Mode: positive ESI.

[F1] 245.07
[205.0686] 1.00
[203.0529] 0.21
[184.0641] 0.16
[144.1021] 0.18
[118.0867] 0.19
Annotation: Low-mass fragments fit 144.1021 C7H14NO2+, 118.0867 C5H12NO2+. No confident formula. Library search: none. It comes off at 3.1 min.

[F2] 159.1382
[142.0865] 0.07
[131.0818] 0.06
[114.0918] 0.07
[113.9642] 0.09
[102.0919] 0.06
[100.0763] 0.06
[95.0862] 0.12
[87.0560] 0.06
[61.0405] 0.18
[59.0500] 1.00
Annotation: Low-mass fragments fit 114.0918 C6H12NO+, 102.0919 C5H12NO+, 100.0763 C5H10NO+. No confident formula. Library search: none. It comes off at 3.2 min.

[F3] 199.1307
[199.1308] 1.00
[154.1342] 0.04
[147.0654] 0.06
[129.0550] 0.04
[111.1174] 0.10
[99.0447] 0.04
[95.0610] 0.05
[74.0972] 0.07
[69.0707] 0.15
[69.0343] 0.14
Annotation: Low-mass fragments fit 154.1342 C8H16N3+. No confident formula. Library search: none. It comes off at 3.2 min.

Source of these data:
Species: Aspergillus terreus
Mass spectrometer: Q Exactive
Project: FAC-MS A terreus
